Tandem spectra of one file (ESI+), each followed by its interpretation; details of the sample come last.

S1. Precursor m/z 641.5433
strong (>30%): 115.0864 [C5H11N2O+]
medium (5-30%): 70.0655 [C4H8N+] 365.3146 [C22H41N2O2+] 145.0601 [C5H9N2O3+] 237.2204 [C16H29O+] 351.2989 [C21H39N2O2+] 366.2975 116.0703 [C5H10NO2+] 352.2831 [C21H38NO3+] 383.3249 [C22H43N2O3+]
Result: Ion C37H73N2O6+, likely [M+H]+ of C37H72N2O6; structure open. Likely class: Carboxylic acids and derivatives. (p = 0.89). Eluted at 21.3 min.
Structure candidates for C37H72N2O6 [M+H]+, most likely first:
12% CC(C)CCCCCCCCCCCC(CC(=O)NC(CCCN)C(=O)O)OC(=O)CC(O)CCCCCCCCCC(C)C (in silico)
4% CC(C)CCCCCCCCCCCC(O)CC(=O)NC(CCCN)C(=O)OC(CCCCCCCCCC(C)C)CC(=O)O (in silico)
84% none of these

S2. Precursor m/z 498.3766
strong (>30%): 229.1425 [C12H21O4+] 309.2411 [C19H33O3+] 109.1007 [C8H13+] 173.1162 [C9H17O3+]
medium (5-30%): 463.3380 95.0856 [C7H11+] 67.0546 [C5H7+] 155.1059 [C9H15O2+] 83.0858 [C6H11+] 235.2069
Result: Ion C28H52NO6+, likely [M+NH4]+ of C28H48O6; structure open. Likely class: Glycerolipids. (p = 0.99). Eluted at 21.4 min.

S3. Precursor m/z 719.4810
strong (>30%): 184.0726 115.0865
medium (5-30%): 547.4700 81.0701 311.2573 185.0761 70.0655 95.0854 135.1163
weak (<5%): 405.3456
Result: Tentative formulas, best first: C40H67N2O9+, score 0.16. By mass alone: 135.1163 C10H15+, 115.0865 C5H11N2O+, 95.0854 C7H11+, 81.0701 C6H9+, 70.0655 C4H8N+. Eluted at 21.4 min.

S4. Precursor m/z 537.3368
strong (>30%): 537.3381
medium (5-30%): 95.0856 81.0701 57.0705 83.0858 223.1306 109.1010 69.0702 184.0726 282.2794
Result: By mass alone: 109.1010 C8H13+, 95.0856 C7H11+, 83.0858 C6H11+, 81.0701 C6H9+, 69.0702 C5H9+, 57.0705 C4H9+. Eluted at 21.5 min.

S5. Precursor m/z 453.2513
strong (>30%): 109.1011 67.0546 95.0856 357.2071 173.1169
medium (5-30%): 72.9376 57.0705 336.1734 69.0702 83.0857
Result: Tentative formulas, best first: C30H33N2O2+, score 0.37. By mass alone: 109.1011 C8H13+, 95.0856 C7H11+, 83.0857 C6H11+, 69.0702 C5H9+, 67.0546 C5H7+, 57.0705 C4H9+. Eluted at 21.6 min.

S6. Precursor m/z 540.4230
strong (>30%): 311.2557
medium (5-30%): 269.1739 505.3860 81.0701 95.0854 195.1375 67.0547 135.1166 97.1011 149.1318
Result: Composition C31H58NO6+; not identified further. Eluted at 21.6 min.

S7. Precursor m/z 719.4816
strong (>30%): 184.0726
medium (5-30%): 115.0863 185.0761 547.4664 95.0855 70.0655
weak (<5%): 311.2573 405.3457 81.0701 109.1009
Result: Tentative formulas, best first: C40H67N2O9+, score 0.15. By mass alone: 115.0863 C5H11N2O+, 95.0855 C7H11+, 70.0655 C4H8N+. Eluted at 21.8 min.

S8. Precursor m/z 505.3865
strong (>30%): 349.1455 299.1620 81.0701 [C6H9+] 348.1375 67.0546 [C5H7+]
medium (5-30%): 93.0700 [C7H9+] 83.0856 [C6H11+] 95.0856 [C7H11+] 107.0852 [C8H11+] 121.1007 [C9H13+]
Result: Composition C31H53O5+; not identified further. Likely class: Glycerolipids. (p = 0.93). Eluted at 21.9 min.

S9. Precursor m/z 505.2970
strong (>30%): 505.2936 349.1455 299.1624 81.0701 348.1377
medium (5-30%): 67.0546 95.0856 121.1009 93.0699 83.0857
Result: By mass alone: 121.1009 C9H13+, 95.0856 C7H11+, 93.0699 C7H9+, 83.0857 C6H11+, 81.0701 C6H9+, 67.0546 C5H7+. Eluted at 21.9 min.

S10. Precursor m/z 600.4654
strong (>30%): 89.0598 [C4H9O2+] 332.2244 133.0855 [C6H13O3+] 250.2515 [C17H32N+]
medium (5-30%): 350.2363 177.1119 [C8H17O4+] 95.0852 [C7H11+] 334.2226 150.0212 71.0857 [C5H11+]
Result: Ion formula probably C30H66NO10+. Likely class: Organooxygen compounds. (p = 0.87). Eluted at 22.0 min.

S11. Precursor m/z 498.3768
strong (>30%): 229.1427 [C12H21O4+] 309.2409 [C19H33O3+] 109.1009 [C8H13+]
medium (5-30%): 173.1165 [C9H17O3+] 155.1060 [C9H15O2+] 463.3417 [C28H47O5+] 67.0546 [C5H7+] 81.0701 [C6H9+] 95.0858 [C7H11+]
weak (<5%): 123.1166 [C9H15+]
Result: Ion C28H52NO6+, likely [M+NH4]+ of C28H48O6; structure open. Likely class: Glycerolipids. (p = 0.98). Eluted at 22.0 min.

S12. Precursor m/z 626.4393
strong (>30%): 528.4731 [C33H63NNaO2+] 115.0864
medium (5-30%): 354.2055 [C17H33NNaO3S+] 70.0655 [C4H8N+] 84.0810 [C5H10N+] 250.2521 [C17H32N+] 129.1019 384.3304 [C23H46NOS+] 526.4567 366.3214
Result: Ion C33H65NNaO6S+, likely [M+Na]+ of C33H65NO6S; structure open. Likely class: Fatty Acyls. (p = 0.87). Eluted at 22.0 min.
Structure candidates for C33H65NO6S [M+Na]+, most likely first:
18% CC(C)CCCCCCCCCC=CC(O)C(CS(=O)(=O)O)NC(=O)C(O)CCCCCCCCCCCC(C)C (in silico)
4% CCCCCCCCCCCCC=CC(O)C(CS(=O)(=O)O)NC(=O)C(O)CCCCCCCCCCCCCC
78% none of these

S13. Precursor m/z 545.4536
strong (>30%): 95.0856 [C7H11+] 81.0702 [C6H9+] 545.4539 [precursor] 109.1010 [C8H13+] 67.0547 [C5H7+] 121.1008 [C9H13+] 69.0703 [C5H9+] 83.0857 [C6H11+] 135.1165 [C10H15+] 235.1292
Result: Ion formula probably C35H61O4+. (p = 0.70). Eluted at 22.1 min.

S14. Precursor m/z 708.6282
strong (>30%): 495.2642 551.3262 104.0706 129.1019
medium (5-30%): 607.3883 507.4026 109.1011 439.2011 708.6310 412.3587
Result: By mass alone: 109.1011 C8H13+, 104.0706 C4H10NO2+. Eluted at 22.2 min.

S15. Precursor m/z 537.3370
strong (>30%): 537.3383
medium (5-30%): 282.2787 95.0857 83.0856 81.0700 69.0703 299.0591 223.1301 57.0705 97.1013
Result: By mass alone: 97.1013 C7H13+, 95.0857 C7H11+, 83.0856 C6H11+, 81.0700 C6H9+, 69.0703 C5H9+, 57.0705 C4H9+. Eluted at 22.3 min.

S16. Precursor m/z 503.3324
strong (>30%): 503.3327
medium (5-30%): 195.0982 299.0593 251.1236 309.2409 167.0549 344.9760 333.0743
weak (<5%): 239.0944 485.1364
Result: Composition C28H48NaO6+; not identified further. Another ion of the same compound would help confirm this. Eluted at 22.5 min.

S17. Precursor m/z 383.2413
strong (>30%): 109.1011 [C8H13+] 67.0547 [C5H7+]
medium (5-30%): 173.1165 [C9H17O3+] 383.2412 [precursor] 155.1062 [C9H15O2+] 95.0857 [C7H11+] 83.0858 [C6H11+] 57.0705 [C4H9+] 81.0702 [C6H9+] 229.1942 [C17H25+]
Result: Ion formula probably C21H35O6+. This spectrum alone may not be enough to confirm it. (p = 0.53). Eluted at 22.5 min.

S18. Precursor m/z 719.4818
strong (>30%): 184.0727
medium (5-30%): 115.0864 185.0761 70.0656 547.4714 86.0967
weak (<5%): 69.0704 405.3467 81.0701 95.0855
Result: By mass alone: 115.0864 C5H11N2O+, 86.0967 C5H12N+, 70.0656 C4H8N+. Eluted at 22.5 min.

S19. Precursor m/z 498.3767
strong (>30%): 229.1425 [C12H21O4+] 309.2411 [C19H33O3+] 109.1011 [C8H13+] 173.1165 [C9H17O3+]
medium (5-30%): 463.3404 [C28H47O5+] 155.1064 [C9H15O2+] 67.0546 [C5H7+] 95.0857 [C7H11+] 81.0701 [C6H9+] 135.1165 [C10H15+]
Result: Ion C28H52NO6+, likely [M+NH4]+ of C28H48O6; structure open. Likely class: Glycerolipids. (p = 0.99). Eluted at 22.5 min.

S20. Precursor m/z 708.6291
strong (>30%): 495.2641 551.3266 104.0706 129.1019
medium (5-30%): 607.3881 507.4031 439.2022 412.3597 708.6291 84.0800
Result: Ion formula probably C43H83N2O5+. What was isolated is the M+1 isotope of that ion. Eluted at 22.5 min.

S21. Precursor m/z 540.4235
strong (>30%): 311.2568 [C19H35O3+] 89.0599 133.0857
medium (5-30%): 269.1736 [C15H25O4+] 57.0704 [C4H9+] 340.3220 [C21H42NO2+] 149.1317 [C11H17+] 83.0855 [C6H11+] 67.0546 [C5H7+] 81.0701 [C6H9+]
Result: Ion formula probably C31H58NO6+. Eluted at 22.5 min.

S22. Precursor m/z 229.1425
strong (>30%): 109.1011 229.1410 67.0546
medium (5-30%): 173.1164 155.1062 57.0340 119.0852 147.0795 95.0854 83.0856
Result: Tentative formulas, best first: C12H21O4+, score 0.87. The first would be C12H20O4 as [M+H]+. Assuming C12H21O4+: assigned ions: 173.1164 C9H17O3+, 155.1062 C9H15O2+, 147.0795 C10H11O+, 119.0852 C9H11+, 109.1011 C8H13+, 95.0854 C7H11+, 83.0856 C6H11+, 67.0546 C5H7+, 57.0340 C3H5O+. Eluted at 22.7 min.

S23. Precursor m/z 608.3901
strong (>30%): 184.0723 [C5H15NO4P+] 496.2671 [C22H43NO9P+] 467.3704 [C28H51O5+] 528.4729 109.1010 [C8H13+] 453.3560 [C27H49O5+]
medium (5-30%): 440.2049 [C18H35NO9P+] 173.1166 [C9H17O3+] 58.0655 [C3H8N+] 251.2555
Result: Ion formula probably C30H59NO9P+. Likely class: Glycerophospholipids. (p = 0.75). Eluted at 22.7 min.

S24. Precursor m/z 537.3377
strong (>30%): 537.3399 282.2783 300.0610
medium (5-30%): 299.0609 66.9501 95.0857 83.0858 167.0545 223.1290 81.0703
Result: By mass alone: 95.0857 C7H11+, 83.0858 C6H11+, 81.0703 C6H9+. Eluted at 22.8 min.

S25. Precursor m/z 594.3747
strong (>30%): 184.0726 [C5H15NO4P+] 453.3561 [C27H49O5+] 115.0864 109.1010 [C8H13+]
medium (5-30%): 173.1167 [C9H17O3+] 95.0854 [C7H11+] 67.0545 [C5H7+] 155.1062 [C9H15O2+] 336.2404 81.0701 [C6H9+]
Result: Ion formula probably C29H57NO9P+. Likely class: Glycerophospholipids. (p = 0.78). Eluted at 22.8 min.

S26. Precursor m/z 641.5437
strong (>30%): 115.0864 [C5H11N2O+]
medium (5-30%): 70.0655 [C4H8N+] 365.3143 [C22H41N2O2+] 237.2205 [C16H29O+] 145.0601 [C5H9N2O3+] 366.2986 [C22H40NO3+] 383.3255 [C22H43N2O3+] 106.0499 [C3H8NO3+] 347.3047 [C22H39N2O+] 116.0705 [C5H10NO2+]
Result: Ion C37H73N2O6+, likely [M+H]+ of C37H72N2O6; structure open. Likely class: Carboxylic acids and derivatives. (p = 0.89). Eluted at 22.8 min.
Structure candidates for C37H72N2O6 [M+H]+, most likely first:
12% CC(C)CCCCCCCCCCCC(CC(=O)NC(CCCN)C(=O)O)OC(=O)CC(O)CCCCCCCCCC(C)C (in silico)
4% CC(C)CCCCCCCCCCCC(O)CC(=O)NC(CCCN)C(=O)OC(CCCCCCCCCC(C)C)CC(=O)O (in silico)
84% none of these

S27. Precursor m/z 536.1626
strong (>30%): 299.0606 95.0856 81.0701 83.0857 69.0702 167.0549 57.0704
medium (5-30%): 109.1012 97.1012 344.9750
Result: By mass alone: 109.1012 C8H13+, 97.1012 C7H13+, 95.0856 C7H11+, 83.0857 C6H11+, 81.0701 C6H9+, 69.0702 C5H9+, 57.0704 C4H9+. Eluted at 22.8 min.

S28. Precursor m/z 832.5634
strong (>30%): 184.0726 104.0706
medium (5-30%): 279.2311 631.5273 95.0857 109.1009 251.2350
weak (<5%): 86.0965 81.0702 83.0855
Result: By mass alone: 109.1009 C8H13+, 104.0706 C4H10NO2+, 95.0857 C7H11+. Eluted at 22.9 min.

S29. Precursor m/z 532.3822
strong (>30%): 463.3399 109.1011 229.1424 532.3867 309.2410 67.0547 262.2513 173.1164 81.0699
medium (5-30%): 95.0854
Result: Tentative formulas, best first: C28H54NO8+, score 0.70. Assuming C28H54NO8+: peaks explained: 309.2410 C19H33O3+, 262.2513 C18H32N+, 229.1424 C12H21O4+, 173.1164 C9H17O3+, 109.1011 C8H13+, 95.0854 C7H11+, 81.0699 C6H9+, 67.0547 C5H7+. Eluted at 23.2 min.

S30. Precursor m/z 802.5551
strong (>30%): 104.0706 [C4H10NO2+] 339.2872 [C21H39O3+] 184.0728 [C5H15NO4P+]
medium (5-30%): 601.5140 81.0699 [C6H9+] 95.0855 [C7H11+] 109.1010 [C8H13+] 56.0501 [C3H6N+] 97.1014 [C7H13+] 83.0857 [C6H11+]
Result: A weak lead: PS 37:2, C43H80NO10P, [M+H]+. (p = 0.68). Eluted at 23.2 min.

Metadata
Organism: Olleya algicola
Acquired on: Q Exactive Plus
Preparation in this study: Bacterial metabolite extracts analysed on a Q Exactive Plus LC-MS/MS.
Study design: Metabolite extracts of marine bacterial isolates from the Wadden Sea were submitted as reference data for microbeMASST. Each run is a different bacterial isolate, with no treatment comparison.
Material: bacterial metabolite extract
Setting: Wadden Sea isolate
Data set: microbeMASST submission MPI Bremen
